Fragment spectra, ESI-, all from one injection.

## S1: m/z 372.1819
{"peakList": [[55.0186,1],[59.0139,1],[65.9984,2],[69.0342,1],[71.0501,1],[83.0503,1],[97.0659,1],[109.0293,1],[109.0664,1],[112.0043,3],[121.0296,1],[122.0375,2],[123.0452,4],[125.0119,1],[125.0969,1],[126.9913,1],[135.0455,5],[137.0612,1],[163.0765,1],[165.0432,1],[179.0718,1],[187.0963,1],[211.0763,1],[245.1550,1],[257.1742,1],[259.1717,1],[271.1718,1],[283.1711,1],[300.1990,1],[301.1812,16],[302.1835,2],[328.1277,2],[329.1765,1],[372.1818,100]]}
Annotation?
Ion formula probably C21H26NO5-. Estimated probability 0.81. Energy setting: 27.5.
Annotated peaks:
  m/z 65.9984 C3NO-
  m/z 97.0659 C6H9O-
  m/z 109.0293 C6H5O2-
  m/z 112.0043 C4H2NO3-
  m/z 121.0296 C7H5O2-
  m/z 122.0375 C7H6O2-•
  m/z 123.0452 C7H7O2-
  m/z 125.0969 C8H13O-
  m/z 135.0455 C8H7O2-
  m/z 137.0612 C8H9O2-
  m/z 179.0718 C10H11O3-
  m/z 283.1711 C19H23O2- loss of C2H3NO3
  m/z 301.1812 C19H25O3- loss of C2HNO2
  m/z 372.1818 C21H26NO5- (precursor)
Possible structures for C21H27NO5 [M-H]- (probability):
  14% COc1ccc(CCNC(=O)C23CCC(C)(C(=O)C2=O)C3(C)C)cc1OC
  86% other

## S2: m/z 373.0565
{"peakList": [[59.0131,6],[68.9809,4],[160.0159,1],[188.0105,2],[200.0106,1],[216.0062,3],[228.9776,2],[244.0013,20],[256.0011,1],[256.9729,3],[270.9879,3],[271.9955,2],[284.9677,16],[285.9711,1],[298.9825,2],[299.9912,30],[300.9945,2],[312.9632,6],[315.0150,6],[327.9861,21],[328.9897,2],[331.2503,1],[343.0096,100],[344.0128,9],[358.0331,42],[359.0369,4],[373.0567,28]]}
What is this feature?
[M-H]- of C18H14O9; a weak lead is COc1cc2c(=O)oc3c(OC)c(OC)c(O)c4c(=O)oc(c1OC)c2c34 or something close to it. Estimated probability 0.52. Energy setting: 27.5.
Annotated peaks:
  m/z 59.0131 C2H3O2-
  m/z 358.0331 C17H10O9-•
  m/z 373.0567 C18H13O9- (precursor)
Possible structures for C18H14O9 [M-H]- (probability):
  7% COc1cc2c(=O)oc3c(OC)c(OC)c(O)c4c(=O)oc(c1OC)c2c34
  3% COc1c(OC)c2oc(=O)c3cc(O)c(OC)c4oc(=O)c(c1OC)c2c43 (in silico)
  90% other

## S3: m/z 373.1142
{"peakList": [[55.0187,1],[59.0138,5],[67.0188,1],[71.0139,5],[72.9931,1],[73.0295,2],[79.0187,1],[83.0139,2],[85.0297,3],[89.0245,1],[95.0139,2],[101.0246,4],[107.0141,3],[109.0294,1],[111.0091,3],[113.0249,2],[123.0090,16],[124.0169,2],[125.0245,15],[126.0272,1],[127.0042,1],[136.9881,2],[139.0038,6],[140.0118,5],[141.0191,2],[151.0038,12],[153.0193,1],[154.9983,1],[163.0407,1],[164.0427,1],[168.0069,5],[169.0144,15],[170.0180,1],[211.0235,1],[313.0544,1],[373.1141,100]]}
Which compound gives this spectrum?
[M-H]- of C16H22O10; a weak lead is CC(C)OC1OC(COC(=O)c2cc(O)c(O)c(O)c2)C(O)C(O)C1O or something close to it. Class: Benzene and substituted derivatives. Estimated probability 0.51. Energy setting: 27.5.
Annotated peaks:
  m/z 55.0187 C3H3O-
  m/z 59.0138 C2H3O2-
  m/z 71.0139 C3H3O2-
  m/z 72.9931 C2HO3-
  m/z 73.0295 C3H5O2-
  m/z 79.0187 C5H3O-
  m/z 83.0139 C4H3O2-
  m/z 85.0297 C4H5O2-
  m/z 89.0245 C3H5O3-
  m/z 95.0139 C5H3O2-
  m/z 101.0246 C4H5O3-
  m/z 109.0294 C6H5O2-
  m/z 111.0091 C5H3O3-
  m/z 113.0249 C5H5O3-
  m/z 124.0169 C6H4O3-•
  m/z 125.0245 C6H5O3-
  m/z 127.0042 C5H3O4-
  m/z 140.0118 C6H4O4-•
  m/z 141.0191 C6H5O4-
  m/z 153.0193 C7H5O4-
  m/z 168.0069 C7H4O5-•
  m/z 169.0144 C7H5O5-
  m/z 373.1141 C16H21O10- (precursor)
Possible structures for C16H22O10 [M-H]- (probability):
  15% CC(C)OC1OC(COC(=O)c2cc(O)c(O)c(O)c2)C(O)C(O)C1O
  4% CCCOC1OC(COC(=O)c2cc(O)c(O)c(O)c2)C(O)C(O)C1O (in silico)
  81% other

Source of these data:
Study organism: Callistemon rigidus
Mass spectrometer: Q Exactive
Data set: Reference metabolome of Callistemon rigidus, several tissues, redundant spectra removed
